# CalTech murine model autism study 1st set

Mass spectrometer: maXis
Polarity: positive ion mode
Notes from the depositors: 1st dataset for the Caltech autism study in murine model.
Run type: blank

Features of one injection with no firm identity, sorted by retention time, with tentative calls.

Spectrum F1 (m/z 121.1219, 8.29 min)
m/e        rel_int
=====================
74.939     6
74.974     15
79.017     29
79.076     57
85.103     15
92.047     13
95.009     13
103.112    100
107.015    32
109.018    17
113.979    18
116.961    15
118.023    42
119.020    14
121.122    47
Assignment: Precursor loses H2O to 103.112, C3H6 to 79.076. Low-mass fragments fit 103.112 C6H15O+. Formula: undetermined. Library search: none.

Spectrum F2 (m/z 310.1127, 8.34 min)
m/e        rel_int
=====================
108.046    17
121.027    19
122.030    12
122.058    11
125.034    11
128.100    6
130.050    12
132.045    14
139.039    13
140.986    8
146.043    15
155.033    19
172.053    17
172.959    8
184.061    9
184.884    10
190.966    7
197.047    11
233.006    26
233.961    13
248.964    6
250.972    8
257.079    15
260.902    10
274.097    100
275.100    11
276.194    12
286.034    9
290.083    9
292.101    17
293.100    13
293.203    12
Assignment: Likely formula C11H19NO9 ([M+H]+, ion C11H20NO9+). Some main peaks are unassigned, so the spectrum may be mixed.

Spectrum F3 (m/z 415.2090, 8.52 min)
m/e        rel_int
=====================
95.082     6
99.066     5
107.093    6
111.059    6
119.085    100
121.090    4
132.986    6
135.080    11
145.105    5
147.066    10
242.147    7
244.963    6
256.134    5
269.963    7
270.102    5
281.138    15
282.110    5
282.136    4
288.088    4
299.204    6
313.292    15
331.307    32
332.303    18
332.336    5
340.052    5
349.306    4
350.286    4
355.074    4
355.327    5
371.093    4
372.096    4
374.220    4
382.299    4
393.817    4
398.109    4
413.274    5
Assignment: Ion formula probably C22H32NaO6+.
Fragment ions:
  119.085 C9H11+
  135.080 C9H11O+
  281.138 C15H21O5+

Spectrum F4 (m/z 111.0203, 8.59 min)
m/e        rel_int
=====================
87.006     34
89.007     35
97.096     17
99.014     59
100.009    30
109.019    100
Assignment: Likely formula C2H7O3P ([M+H]+, ion C2H8O3P+). Some main peaks are unassigned, so the spectrum may be mixed.

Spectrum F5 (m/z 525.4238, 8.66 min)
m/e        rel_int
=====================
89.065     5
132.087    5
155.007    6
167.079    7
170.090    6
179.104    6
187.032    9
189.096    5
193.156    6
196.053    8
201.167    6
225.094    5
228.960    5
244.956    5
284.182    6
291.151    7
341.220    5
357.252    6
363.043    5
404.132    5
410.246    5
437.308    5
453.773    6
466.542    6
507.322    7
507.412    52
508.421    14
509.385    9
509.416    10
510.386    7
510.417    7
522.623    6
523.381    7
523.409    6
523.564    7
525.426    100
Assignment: Precursor loses H2O to 507.412. Formula candidates: C30H57N2O5+ 0.52. If right, neutral C30H56N2O5, [M+H]+. Assuming C30H57N2O5+: peaks explained: 507.412 C30H55N2O4+, 155.007 C5H3N2O4+. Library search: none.

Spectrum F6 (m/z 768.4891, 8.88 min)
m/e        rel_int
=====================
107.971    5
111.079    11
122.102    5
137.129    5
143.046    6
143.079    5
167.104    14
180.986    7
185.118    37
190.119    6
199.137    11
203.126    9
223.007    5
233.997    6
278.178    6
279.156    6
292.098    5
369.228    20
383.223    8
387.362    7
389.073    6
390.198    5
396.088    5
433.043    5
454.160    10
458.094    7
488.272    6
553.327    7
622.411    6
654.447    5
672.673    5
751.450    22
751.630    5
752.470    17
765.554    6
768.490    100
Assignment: Ion formula probably C41H70NO12+.

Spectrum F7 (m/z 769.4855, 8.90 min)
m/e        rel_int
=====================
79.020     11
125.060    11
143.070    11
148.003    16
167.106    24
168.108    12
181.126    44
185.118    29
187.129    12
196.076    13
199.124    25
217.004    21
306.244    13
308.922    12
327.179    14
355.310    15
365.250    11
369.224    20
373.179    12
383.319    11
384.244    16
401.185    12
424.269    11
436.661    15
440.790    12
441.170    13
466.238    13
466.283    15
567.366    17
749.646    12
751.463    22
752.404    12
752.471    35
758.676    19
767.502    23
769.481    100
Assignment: Ion formula probably C41H70NO12+. What was isolated is the M+1 isotope of that ion.

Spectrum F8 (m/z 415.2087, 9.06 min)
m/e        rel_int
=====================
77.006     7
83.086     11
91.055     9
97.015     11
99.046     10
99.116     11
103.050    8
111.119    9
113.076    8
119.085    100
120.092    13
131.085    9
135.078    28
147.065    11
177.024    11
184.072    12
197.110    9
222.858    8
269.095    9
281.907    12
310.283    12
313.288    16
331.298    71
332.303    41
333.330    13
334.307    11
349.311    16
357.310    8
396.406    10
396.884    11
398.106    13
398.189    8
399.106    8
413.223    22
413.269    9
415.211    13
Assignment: Ion formula probably C22H32NaO6+. Some main peaks are unassigned, so the spectrum may be mixed.

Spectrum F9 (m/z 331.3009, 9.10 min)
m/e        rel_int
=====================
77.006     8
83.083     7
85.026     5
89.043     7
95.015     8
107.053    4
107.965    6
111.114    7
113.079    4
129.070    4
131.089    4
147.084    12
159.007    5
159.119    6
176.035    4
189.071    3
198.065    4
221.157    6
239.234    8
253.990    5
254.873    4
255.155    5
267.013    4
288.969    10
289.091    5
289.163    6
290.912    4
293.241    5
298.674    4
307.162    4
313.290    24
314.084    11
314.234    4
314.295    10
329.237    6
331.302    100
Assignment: Precursor loses H2O to 313.290. Low-mass fragments fit 129.070 C10H9+. Formula: undetermined. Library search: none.

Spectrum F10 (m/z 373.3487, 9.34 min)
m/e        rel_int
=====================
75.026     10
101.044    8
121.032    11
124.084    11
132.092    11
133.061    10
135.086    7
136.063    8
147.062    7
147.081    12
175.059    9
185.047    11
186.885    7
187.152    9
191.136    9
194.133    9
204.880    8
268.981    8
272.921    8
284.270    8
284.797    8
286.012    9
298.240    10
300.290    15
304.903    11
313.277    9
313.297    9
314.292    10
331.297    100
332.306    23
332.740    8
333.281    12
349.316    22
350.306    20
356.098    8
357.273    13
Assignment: Formula candidates: C26H45O+ 0.16. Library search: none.

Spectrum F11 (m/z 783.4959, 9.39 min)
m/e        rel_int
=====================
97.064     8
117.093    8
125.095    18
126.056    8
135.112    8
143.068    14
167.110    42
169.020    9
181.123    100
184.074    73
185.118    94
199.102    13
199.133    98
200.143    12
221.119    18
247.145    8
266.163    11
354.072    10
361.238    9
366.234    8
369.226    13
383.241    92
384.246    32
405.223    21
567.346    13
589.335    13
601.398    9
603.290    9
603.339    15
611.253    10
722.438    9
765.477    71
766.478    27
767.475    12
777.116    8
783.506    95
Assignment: Low-mass fragments fit 135.112 C5H15N2O2+, 126.056 C6H8NO2+. Formula: undetermined. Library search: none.

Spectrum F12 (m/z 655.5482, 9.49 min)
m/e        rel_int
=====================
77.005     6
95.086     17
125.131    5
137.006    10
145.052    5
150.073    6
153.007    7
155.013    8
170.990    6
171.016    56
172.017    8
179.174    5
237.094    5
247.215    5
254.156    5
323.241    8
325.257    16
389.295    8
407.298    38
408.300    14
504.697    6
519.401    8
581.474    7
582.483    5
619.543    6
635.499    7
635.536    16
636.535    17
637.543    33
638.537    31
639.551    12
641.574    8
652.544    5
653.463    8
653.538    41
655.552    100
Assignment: Low-mass fragments fit 95.086 C7H11+. Formula: undetermined. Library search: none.

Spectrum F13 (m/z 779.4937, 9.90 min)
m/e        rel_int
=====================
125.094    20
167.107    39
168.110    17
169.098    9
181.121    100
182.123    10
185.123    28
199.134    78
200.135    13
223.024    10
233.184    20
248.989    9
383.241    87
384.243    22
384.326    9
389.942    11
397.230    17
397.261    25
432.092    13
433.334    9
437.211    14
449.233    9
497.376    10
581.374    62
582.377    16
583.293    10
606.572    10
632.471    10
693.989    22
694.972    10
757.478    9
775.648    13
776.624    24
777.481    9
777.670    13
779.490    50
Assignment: Likely formula C43H70O12 ([M+H]+, ion C43H71O12+).

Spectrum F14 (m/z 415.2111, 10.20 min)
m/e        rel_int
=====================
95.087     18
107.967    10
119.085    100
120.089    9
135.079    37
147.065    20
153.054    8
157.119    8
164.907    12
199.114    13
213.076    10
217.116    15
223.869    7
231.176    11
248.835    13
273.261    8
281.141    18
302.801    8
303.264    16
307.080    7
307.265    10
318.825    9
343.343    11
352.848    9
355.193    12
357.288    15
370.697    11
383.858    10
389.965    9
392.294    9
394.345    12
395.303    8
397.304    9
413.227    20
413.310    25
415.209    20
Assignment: Ion formula probably C24H31O6+.

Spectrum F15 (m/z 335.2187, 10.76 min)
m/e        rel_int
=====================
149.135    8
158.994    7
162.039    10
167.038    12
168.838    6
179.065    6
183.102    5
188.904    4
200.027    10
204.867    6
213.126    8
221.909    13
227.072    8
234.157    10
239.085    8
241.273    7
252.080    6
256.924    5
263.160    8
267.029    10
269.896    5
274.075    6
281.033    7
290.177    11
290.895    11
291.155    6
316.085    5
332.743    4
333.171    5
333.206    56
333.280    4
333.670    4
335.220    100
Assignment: Ion formula probably C18H32NaO4+.

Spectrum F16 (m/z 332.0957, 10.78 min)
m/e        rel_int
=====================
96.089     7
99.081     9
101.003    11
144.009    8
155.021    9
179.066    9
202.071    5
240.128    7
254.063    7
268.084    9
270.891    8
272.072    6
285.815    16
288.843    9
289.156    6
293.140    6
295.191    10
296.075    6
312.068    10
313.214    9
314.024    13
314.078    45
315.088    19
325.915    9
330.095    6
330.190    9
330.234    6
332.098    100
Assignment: Precursor loses 2 H2O to 296.075. Low-mass fragments fit 99.081 C6H11O+. Formula: undetermined. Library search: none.
